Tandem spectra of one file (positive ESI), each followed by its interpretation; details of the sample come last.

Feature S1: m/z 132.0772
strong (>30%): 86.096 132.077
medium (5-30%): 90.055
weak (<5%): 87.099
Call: The ion is C4H10N3O2+. It comes off at 0.3 min.

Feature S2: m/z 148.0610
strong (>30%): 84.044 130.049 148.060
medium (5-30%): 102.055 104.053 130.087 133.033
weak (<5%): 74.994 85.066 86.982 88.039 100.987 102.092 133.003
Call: The ion is C5H10NO4+. A better scan would help confirm this. It comes off at 0.3 min.

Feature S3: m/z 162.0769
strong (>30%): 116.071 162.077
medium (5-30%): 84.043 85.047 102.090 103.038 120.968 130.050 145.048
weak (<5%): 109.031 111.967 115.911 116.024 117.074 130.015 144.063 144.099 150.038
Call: Likely Glutamic acid gamma methyl ester, COC(=O)CCC(N)C(=O)O (C6H11NO4, [M+H]+). Class: Carboxylic acids and derivatives. A better scan would help confirm this. It comes off at 0.3 min.
Assigned peaks: 116.071: C5H10NO2+ (loss of CH2O2) | 130.050: C5H8NO3+ (loss of CH4O) | 162.077: precursor
Structure candidates for C6H11NO4 [M+H]+, most likely first: 0.80 Glutamic acid gamma methyl ester, COC(=O)CCC(N)C(=O)O | 0.20 none of these

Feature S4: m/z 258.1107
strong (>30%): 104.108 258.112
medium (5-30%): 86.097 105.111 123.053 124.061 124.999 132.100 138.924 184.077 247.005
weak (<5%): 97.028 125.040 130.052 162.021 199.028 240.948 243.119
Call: Tentative composition C8H21NO6P+. It comes off at 0.3 min.

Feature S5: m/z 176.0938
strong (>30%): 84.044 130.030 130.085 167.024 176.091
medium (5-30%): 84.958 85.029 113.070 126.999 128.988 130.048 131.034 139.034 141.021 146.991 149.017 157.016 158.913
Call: Neutral losses: C3H9NO2 to 85.029. By mass alone: 85.029 C4H5O2+. Formula: undetermined. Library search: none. It comes off at 0.4 min.

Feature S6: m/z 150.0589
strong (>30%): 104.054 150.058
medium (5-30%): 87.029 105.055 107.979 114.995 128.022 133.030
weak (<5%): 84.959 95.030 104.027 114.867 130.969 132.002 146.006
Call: The ion is C5H12NO2S+. A better scan would help confirm this. It comes off at 0.4 min.

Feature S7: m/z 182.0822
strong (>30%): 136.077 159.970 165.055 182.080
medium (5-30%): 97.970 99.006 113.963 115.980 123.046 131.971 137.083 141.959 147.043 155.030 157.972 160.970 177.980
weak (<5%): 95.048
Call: The ion is C9H12NO3+. Some main peaks are unassigned, so the spectrum may be mixed. It comes off at 0.4 min.

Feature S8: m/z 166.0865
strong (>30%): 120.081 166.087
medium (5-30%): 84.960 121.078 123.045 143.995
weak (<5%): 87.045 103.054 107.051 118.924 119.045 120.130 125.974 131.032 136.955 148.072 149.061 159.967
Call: The ion is C9H12NO2+. A better scan would help confirm this. It comes off at 0.4 min.
Assigned peaks: 120.081: C8H10N+ (loss of CH2O2) | 123.045: C7H7O2+ (loss of C2H5N) | 149.061: C9H9O2+ (loss of NH3) | 166.087: precursor
Structure candidates, most likely first: 0.20 Cinnamic acid, O=C(O)C=Cc1ccccc1 as [M+NH4]+ | 0.09 Phenylalanine, NC(Cc1ccccc1)C(=O)O as [M+H]+ | 0.71 none of these

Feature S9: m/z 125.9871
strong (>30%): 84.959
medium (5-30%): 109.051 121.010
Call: Reads as calcium adduct ion (CaC3H4NO2+). A better scan would help confirm this. It comes off at 0.5 min.

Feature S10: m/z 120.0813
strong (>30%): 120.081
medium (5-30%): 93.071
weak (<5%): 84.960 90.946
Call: Tentative composition C8H10N+. It comes off at 0.5 min.
Assigned peaks: 93.071: C7H9+ (loss of HCN) | 120.081: precursor

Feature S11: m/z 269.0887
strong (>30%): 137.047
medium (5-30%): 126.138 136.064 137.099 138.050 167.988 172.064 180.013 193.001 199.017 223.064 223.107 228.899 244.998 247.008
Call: Tentative composition C10H13N4O5+. It comes off at 0.5 min.
Assigned peaks: 136.064: C7H8N2O+• | 137.047: C5H5N4O+
Structure candidates for C10H12N4O5 [M+H]+, most likely first: 0.22 Inosine, O=c1nc[nH]c2c1ncn2C1OC(CO)C(O)C1O | 0.08 Allopurinol riboside, OCC1OC(n2ncc3c(O)ncnc32)C(O)C1O | 0.70 none of these

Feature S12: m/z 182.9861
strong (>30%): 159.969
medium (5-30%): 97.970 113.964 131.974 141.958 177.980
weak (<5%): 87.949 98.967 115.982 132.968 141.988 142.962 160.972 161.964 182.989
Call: Reads as inorganic or metal-containing ion. It comes off at 0.6 min.

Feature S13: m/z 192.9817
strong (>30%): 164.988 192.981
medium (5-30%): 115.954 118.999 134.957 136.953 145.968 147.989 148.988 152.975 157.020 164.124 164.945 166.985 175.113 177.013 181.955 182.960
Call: Reads as inorganic or metal-containing ion. It comes off at 0.8 min.

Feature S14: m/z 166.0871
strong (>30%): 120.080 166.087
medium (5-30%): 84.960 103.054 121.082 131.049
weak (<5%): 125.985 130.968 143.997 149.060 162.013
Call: Likely Phenylalanine, NC(Cc1ccccc1)C(=O)O (C9H11NO2, [M+H]+). Class: Carboxylic acids and derivatives. A better scan would help confirm this. It comes off at 1.0 min.
Assigned peaks: 103.054: C8H7+ (loss of CH5NO2) | 120.080: C8H10N+ phenylalanine immonium | 131.049: C9H7O+ (loss of H2O + NH3) | 149.060: C9H9O2+ (loss of NH3) | 166.087: precursor
Structure candidates for C9H11NO2 [M+H]+, most likely first: 0.83 Phenylalanine, NC(Cc1ccccc1)C(=O)O | 0.17 none of these

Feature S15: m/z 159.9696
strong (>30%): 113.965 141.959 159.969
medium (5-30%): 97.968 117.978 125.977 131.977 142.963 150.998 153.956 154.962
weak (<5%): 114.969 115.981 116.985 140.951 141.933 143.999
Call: Reads as inorganic or metal-containing ion. It comes off at 1.0 min.

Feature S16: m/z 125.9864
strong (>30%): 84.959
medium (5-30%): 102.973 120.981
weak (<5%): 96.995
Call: Reads as calcium adduct ion (CaC3H4NO2+). It comes off at 1.1 min.

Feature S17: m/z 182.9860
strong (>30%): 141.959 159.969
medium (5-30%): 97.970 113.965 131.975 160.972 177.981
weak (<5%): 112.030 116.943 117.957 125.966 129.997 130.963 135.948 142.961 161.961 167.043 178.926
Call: Reads as inorganic or metal-containing ion. It comes off at 1.3 min.

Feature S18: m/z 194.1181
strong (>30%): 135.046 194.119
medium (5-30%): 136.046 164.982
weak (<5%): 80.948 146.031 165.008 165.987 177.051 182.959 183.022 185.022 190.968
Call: Tentative composition C11H16NO2+. It comes off at 1.3 min.

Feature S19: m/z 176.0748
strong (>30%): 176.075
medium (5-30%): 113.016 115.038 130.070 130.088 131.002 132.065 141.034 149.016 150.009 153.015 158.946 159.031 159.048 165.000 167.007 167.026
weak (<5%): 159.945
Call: Tentative composition C7H14NO2S+. A better scan would help confirm this. It comes off at 1.4 min.

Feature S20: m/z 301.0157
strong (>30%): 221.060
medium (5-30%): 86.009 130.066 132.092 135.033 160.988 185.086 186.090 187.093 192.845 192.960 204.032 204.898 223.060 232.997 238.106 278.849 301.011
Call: Neutral losses: SO3 to 221.060. Formula: undetermined. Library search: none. It comes off at 1.4 min.

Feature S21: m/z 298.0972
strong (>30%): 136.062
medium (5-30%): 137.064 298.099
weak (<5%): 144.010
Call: [M+H]+ of C11H15N5O3S; best candidate, uncertain: 5'-methylthioadenosine, CSCC1OC(n2cnc3c(N)ncnc32)C(O)C1O. Class: 5'-deoxyribonucleosides. It comes off at 1.5 min.
Assigned peaks: 136.062: C5H6N5+ | 298.099: precursor
Structure candidates for C11H15N5O3S [M+H]+, most likely first: 0.53 5'-methylthioadenosine, CSCC1OC(n2cnc3c(N)ncnc32)C(O)C1O | 0.47 none of these

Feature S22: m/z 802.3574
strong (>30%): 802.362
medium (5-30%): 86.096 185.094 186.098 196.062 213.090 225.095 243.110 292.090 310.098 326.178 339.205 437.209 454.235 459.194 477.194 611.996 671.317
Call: Formula: undetermined. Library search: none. It comes off at 1.5 min.

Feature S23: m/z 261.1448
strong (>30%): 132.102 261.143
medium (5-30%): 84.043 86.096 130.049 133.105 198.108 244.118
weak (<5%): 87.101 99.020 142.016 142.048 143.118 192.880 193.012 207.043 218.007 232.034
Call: Neutral losses: NH3 to 244.118, C5H7NO3 to 132.102. Candidate ion formulas, none certain: C11H21N2O5+ 0.81. If right, neutral C11H20N2O5, [M+H]+. Assuming C11H21N2O5+: fragments: 132.102 C6H14NO2+, 86.096 C5H12N+. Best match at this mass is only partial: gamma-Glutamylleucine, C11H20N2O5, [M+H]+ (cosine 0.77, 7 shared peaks). It comes off at 1.6 min.

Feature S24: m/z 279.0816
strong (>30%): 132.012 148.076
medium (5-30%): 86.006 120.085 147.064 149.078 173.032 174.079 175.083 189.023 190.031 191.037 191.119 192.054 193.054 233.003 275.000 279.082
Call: Tentative composition C13H15N2O3S+. A better scan would help confirm this. It comes off at 1.6 min.
Assigned peaks: 86.006: C3H4NS+ | 132.012: C4H6NO2S+ | 148.076: C9H10NO+ | 174.079: C10H10N2O+• | 191.119: C11H15N2O+ (loss of C2O2S) | 192.054: C9H8N2O3+• | 279.082: precursor
Structure candidates for C13H14N2O3S [M+H]+, most likely first: 0.31 O=C(O)C1CSC(Cc2c[nH]c3ccc(O)cc23)N1 | 0.69 none of these

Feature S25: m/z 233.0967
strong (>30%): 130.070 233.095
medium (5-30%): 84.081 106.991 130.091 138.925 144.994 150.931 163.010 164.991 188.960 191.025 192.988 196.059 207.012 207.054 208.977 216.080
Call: Tentative composition C9H17N2O3S+. A better scan would help confirm this. Some main peaks are unassigned, so the spectrum may be mixed. It comes off at 1.6 min.

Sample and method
Species: Mus musculus
MS platform: maXis
Material: small intestine
Title: CalTech murine model autism study
